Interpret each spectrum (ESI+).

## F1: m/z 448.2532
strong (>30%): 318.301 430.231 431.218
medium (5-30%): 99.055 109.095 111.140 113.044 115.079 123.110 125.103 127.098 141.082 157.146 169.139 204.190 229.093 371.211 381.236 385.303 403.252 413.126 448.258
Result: Small ions: 99.055 C4H7N2O+. RT = 51 s

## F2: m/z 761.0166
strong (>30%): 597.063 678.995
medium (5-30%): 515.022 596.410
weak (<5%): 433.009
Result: Probably not a sample metabolite as such: salt cluster ion, C18H27O18Na10+. A better scan would help confirm this. RT = 162 s

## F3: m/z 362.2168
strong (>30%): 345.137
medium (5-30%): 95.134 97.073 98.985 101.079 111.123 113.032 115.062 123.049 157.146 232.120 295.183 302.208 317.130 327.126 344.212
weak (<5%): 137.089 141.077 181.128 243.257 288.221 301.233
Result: Ion formula C17H32NO7+; adduct and structure open. A better scan would help confirm this. Some main peaks are unassigned, so the spectrum may be mixed. RT = 2 s

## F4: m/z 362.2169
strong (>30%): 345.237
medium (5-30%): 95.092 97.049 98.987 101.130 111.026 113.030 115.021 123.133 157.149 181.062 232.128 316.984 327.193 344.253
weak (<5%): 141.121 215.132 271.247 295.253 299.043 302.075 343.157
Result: Ion formula C17H32NO7+; adduct and structure open. A better scan would help confirm this. Some main peaks are unassigned, so the spectrum may be mixed. RT = 40 s

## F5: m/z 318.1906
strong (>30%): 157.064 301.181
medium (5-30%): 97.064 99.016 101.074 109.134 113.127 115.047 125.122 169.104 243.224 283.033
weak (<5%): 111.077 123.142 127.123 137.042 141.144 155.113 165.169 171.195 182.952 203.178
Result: Ion formula C15H28NO6+; adduct and structure open. A better scan would help confirm this. Some main peaks are unassigned, so the spectrum may be mixed. RT = 109 s

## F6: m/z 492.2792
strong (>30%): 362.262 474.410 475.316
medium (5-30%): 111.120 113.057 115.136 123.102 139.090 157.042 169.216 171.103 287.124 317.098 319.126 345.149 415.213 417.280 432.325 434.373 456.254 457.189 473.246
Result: Ion formula C23H42NO10+; adduct and structure open. A better scan would help confirm this. Some main peaks are unassigned, so the spectrum may be mixed. RT = 91 s

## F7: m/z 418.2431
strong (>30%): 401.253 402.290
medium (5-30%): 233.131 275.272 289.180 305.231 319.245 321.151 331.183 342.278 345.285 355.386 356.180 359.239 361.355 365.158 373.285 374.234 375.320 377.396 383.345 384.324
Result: Tentative composition C20H36NO8+. A better scan would help confirm this. Some main peaks are unassigned, so the spectrum may be mixed. RT = 113 s

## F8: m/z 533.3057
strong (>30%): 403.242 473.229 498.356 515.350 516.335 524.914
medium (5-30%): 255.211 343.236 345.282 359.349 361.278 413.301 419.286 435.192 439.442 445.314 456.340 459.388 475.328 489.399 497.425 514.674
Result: Tentative composition C28H46NaO8+. A better scan would help confirm this. Some main peaks are unassigned, so the spectrum may be mixed. RT = 115 s

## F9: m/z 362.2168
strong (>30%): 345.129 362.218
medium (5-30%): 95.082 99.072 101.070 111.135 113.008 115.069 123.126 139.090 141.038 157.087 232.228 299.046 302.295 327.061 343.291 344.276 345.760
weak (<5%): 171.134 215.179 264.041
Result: Ion formula C17H32NO7+; adduct and structure open. A better scan would help confirm this. Some main peaks are unassigned, so the spectrum may be mixed. RT = 109 s

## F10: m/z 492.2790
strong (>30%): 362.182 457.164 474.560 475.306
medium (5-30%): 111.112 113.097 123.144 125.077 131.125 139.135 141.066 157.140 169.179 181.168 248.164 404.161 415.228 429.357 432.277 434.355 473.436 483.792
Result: Ion formula C23H42NO10+; adduct and structure open. A better scan would help confirm this. RT = 111 s

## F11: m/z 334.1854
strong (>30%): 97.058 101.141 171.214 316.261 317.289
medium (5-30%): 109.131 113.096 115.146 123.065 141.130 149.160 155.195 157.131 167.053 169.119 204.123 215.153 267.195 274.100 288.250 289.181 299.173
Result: Small ions: 123.065 C4H11O4+, 113.096 C7H13O+. RT = 108 s

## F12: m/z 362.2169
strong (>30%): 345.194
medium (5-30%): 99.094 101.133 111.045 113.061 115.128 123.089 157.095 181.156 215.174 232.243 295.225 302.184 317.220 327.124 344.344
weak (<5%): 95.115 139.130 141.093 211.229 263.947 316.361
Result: Ion formula C17H32NO7+; adduct and structure open. A better scan would help confirm this. RT = 60 s

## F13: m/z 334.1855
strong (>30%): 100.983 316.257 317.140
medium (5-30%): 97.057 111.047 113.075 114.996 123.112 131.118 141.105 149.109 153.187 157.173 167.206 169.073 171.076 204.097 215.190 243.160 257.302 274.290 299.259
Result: Tentative composition C15H28NO7+. A better scan would help confirm this. Some main peaks are unassigned, so the spectrum may be mixed. RT = 39 s

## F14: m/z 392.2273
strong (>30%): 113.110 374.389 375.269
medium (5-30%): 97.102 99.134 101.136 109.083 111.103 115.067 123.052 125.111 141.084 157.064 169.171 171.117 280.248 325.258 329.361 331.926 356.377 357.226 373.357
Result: Small ions: 171.117 C13H15+, 97.102 C7H13+. RT = 76 s

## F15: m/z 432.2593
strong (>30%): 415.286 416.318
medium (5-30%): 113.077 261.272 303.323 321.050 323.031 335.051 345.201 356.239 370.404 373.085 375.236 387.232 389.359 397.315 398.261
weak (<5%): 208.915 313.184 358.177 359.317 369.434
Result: Tentative composition C22H34N5O4+. A better scan would help confirm this. Some main peaks are unassigned, so the spectrum may be mixed. RT = 65 s

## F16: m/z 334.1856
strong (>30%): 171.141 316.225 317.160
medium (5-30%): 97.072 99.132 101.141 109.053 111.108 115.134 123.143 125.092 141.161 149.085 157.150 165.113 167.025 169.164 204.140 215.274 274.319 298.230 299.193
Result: Precursor loses NH3 to 317.160. Small ions: 165.113 C8H13N4+. RT = 60 s

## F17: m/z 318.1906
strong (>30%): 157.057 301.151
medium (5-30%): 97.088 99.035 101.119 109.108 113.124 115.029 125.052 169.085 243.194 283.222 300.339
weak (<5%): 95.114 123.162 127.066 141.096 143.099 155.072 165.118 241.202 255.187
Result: Ion formula C15H28NO6+; adduct and structure open. A better scan would help confirm this. RT = 61 s

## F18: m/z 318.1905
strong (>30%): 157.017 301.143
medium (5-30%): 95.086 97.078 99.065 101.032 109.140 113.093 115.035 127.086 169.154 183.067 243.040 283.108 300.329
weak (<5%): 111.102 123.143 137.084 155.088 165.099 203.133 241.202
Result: Ion formula C15H28NO6+; adduct and structure open. A better scan would help confirm this. Some main peaks are unassigned, so the spectrum may be mixed. RT = 41 s

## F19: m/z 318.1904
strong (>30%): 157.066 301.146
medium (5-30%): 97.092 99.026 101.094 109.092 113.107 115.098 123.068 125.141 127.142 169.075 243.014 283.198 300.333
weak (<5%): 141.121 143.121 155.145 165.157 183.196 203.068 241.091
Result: Ion formula C15H28NO6+; adduct and structure open. A better scan would help confirm this. Some main peaks are unassigned, so the spectrum may be mixed. RT = 4 s

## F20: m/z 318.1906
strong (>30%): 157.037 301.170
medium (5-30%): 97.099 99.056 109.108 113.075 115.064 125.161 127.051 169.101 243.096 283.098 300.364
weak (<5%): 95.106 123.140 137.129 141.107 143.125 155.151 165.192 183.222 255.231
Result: Ion formula C15H28NO6+; adduct and structure open. A better scan would help confirm this. Some main peaks are unassigned, so the spectrum may be mixed. RT = 85 s

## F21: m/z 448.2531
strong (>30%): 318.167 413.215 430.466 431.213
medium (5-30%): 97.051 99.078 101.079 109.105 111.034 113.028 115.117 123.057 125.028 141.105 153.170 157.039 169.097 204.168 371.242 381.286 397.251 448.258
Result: Tentative composition C21H38NO9+. RT = 100 s

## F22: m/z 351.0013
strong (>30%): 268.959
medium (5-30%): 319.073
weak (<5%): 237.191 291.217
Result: Probably not a sample metabolite as such: salt cluster ion, C8H12O8Na5+. A better scan would help confirm this. RT = 160 s

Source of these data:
MS platform: LTQ Velos ETD
Study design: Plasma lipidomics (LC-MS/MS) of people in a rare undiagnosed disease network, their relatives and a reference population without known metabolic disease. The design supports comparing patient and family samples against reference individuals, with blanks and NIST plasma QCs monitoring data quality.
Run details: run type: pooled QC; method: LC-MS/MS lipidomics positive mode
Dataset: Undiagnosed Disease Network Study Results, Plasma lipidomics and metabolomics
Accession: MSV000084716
